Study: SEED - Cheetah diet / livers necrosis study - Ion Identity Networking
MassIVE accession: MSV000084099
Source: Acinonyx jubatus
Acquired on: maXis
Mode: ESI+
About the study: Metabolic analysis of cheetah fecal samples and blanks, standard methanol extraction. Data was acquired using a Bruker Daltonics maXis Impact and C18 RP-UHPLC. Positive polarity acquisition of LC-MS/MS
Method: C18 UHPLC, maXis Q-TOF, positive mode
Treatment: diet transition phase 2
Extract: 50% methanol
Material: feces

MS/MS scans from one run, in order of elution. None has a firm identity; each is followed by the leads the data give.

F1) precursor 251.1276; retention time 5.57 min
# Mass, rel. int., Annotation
135.0438, 0.363, C8H7O2+ (loss of C6H12O2)
139.0389, 0.328, C7H7O3+ (loss of C7H12O)
140.0399, 0.035, 
153.0546, 0.399, C8H9O3+ (loss of C6H10O)
191.1073, 0.052, C12H15O2+ (loss of C2H4O2)
209.1170, 1.000, C12H17O3+ (loss of C2H2O)
210.1213, 0.064, 
Which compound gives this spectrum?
Likely formula C14H18O4 ([M+H]+, ion C14H19O4+).

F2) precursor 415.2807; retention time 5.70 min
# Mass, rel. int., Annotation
119.0857, 0.113, C9H11+
133.1029, 0.077, 
145.1013, 0.071, C11H13+
147.1172, 0.139, C11H15+
175.1490, 0.097, C13H19+
177.1642, 0.051, C13H21+
187.1460, 0.064, 
195.1370, 0.055, C12H19O2+
201.1620, 0.132, 
215.1810, 0.066, 
216.1818, 0.061, 
261.1881, 0.059, 
263.1917, 0.071, 
339.2686, 0.073, C24H35O+ (loss of H5NaO3)
357.2790, 0.361, C24H37O2+ (loss of H3NaO2)
358.2820, 0.098, 
397.2702, 0.140, C24H38NaO3+ (loss of H2O)
413.2653, 0.109, 
415.2819, 1.000, C24H40NaO4+ precursor
What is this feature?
[M+Na]+ of C24H40O4; a weak lead is Deoxycholic acid, CC(CCC(=O)O)C1CCC2C3CCC4CC(O)CCC4(C)C3CC(O)C12C or something close to it. Class: Steroids and steroid derivatives.
Chance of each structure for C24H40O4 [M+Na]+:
Deoxycholic acid, CC(CCC(=O)O)C1CCC2C3CCC4CC(O)CCC4(C)C3CC(O)C12C 22%
CC(CCC(=O)O)C1CC(O)C2C3CCC4CC(O)CCC4(C)C3CCC12C 10%
Isodeoxycholic acid, CC(CCC(=O)O)C1CCC2C3C(O)CC4CCCCC4(C)C3CC(O)C12C 9%
11beta,12beta-Dihydroxy-5beta-cholan-24-oic Acid, CC(CCC(=O)O)C1CCC2C3CCC4CCCCC4(C)C3C(O)C(O)C12C 7%
1beta,3alpha-Dihydroxy-5beta-cholan-24-oic Acid, CC(CCC(=O)O)C1CCC2C3CCC4CC(O)CC(O)C4(C)C3CCC12C 7%
none of these 45%

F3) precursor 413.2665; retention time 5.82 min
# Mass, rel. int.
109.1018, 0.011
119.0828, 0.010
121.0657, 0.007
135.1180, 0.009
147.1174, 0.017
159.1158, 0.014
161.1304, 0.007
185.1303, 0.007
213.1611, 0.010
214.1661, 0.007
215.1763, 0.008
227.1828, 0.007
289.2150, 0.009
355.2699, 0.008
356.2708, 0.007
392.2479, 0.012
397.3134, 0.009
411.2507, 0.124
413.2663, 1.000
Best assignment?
Ion formula C24H38NaO4+; adduct and structure open. This scan alone may not settle the call.

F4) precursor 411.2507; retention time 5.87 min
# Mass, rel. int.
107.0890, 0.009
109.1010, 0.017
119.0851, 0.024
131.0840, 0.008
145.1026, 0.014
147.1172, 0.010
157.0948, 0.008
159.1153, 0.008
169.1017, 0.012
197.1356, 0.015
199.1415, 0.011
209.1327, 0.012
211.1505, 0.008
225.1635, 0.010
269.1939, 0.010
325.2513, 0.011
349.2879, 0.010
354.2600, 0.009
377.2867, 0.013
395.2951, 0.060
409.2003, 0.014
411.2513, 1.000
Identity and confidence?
Ion formula C24H36NaO4+; adduct and structure open. This scan alone may not settle the call.

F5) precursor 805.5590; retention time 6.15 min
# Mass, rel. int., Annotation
357.2802, 0.026, 
413.2666, 1.000, C24H38NaO4+
414.2700, 0.260, 
415.2812, 0.181, C24H40NaO4+
416.2836, 0.037, 
What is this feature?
[M+Na]+ of C48H78O8; a weak lead is CC(CCC(=O)O)C1CCC2C3C(O)CC4CC(OC(=O)CCC(C)C5CCC6C7C(O)CC8CC(O)CCC8(C)C7CC(O)C56C)CCC4(C)C3CCC12C or something close to it. Another ion of the same compound would help confirm this.

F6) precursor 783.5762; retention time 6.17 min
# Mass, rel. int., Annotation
121.1050, 0.040, 
175.1502, 0.053, 
201.1609, 0.044, 
229.1990, 0.044, 
337.2604, 0.075, 
338.2509, 0.040, 
339.2683, 0.054, C24H35O+
355.2647, 0.316, 
356.2663, 0.074, 
357.2793, 1.000, C24H37O2+
358.2814, 0.231, 
359.2855, 0.049, 
373.2736, 0.202, C24H37O3+
374.2736, 0.052, 
391.2413, 0.041, C30H31+
393.2536, 0.058, 
Annotation?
[M+H]+ of C48H78O8; a weak lead is CC(CCC(=O)O)C1CCC2C3C(O)CC4CC(OC(=O)CCC(C)C5CCC6C7C(O)CC8CC(O)CCC8(C)C7CC(O)C56C)CCC4(C)C3CCC12C or something close to it. This scan alone may not settle the call.
Chance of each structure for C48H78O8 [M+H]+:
CC(CCC(=O)O)C1CCC2C3C(O)CC4CC(OC(=O)CCC(C)C5CCC6C7C(O)CC8CC(O)CCC8(C)C7CC(O)C56C)CCC4(C)C3CCC12C 31%
CC(CCC(=O)OC1CCC2(C)C(C1)CC(O)C1C2CC(O)C2(C)C(C(C)CCC(=O)O)CCC12)C1CCC2C3CCC4CC(O)CCC4(C)C3CC(O)C12C 8%
CC(CCC(=O)OC1CCC2(C)C(C1)CC(O)C1C2CC(O)C2(C)C(C(C)CCC(=O)O)CCC12)C1CCC2C3C(O)CC4CC(O)CCC4(C)C3CCC12C 5%
none of these 56%

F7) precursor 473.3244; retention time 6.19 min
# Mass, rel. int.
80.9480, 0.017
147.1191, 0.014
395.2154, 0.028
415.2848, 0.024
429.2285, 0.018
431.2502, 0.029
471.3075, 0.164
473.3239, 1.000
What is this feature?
Ion formula C27H46NaO5+; adduct and structure open. This scan alone may not settle the call.

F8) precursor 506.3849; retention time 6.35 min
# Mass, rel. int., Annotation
86.0961, 0.234, C5H12N+
121.1032, 0.085, 
132.1019, 1.000, C6H14NO2+
133.1052, 0.087, 
135.1159, 0.114, C10H15+
147.1170, 0.148, C11H15+
173.1314, 0.120, 
175.1484, 0.122, C13H19+
199.1448, 0.107, 
211.1472, 0.115, C16H19+
213.1644, 0.113, C16H21+
214.1440, 0.123, C11H20NO3+
215.1785, 0.162, C16H23+
227.1804, 0.124, C17H23+
229.1598, 0.127, 
243.1753, 0.143, C17H23O+
321.2588, 0.319, 
322.2598, 0.089, 
339.2674, 0.311, 
340.2754, 0.176, C24H36O+•
470.3621, 0.735, C30H48NO3+ (loss of 2 H2O)
471.3656, 0.236, 
What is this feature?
Likely leucinodeoxycholic acid, CC(C)CC(NC(=O)CCC(C)C1CCC2C3CCC4CC(O)CCC4(C)C3CC(O)C12C)C(=O)O or a close isomer (C30H51NO5, [M+H]+). Class: Steroids and steroid derivatives.
Chance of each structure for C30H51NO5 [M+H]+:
leucinodeoxycholic acid, CC(C)CC(NC(=O)CCC(C)C1CCC2C3CCC4CC(O)CCC4(C)C3CC(O)C12C)C(=O)O 74%
Ile-DCA, CCC(C)C(NC(=O)CCC(C)C1CCC2C3CCC4CC(O)CCC4(C)C3CC(O)C12C)C(=O)O 3%
none of these 23%
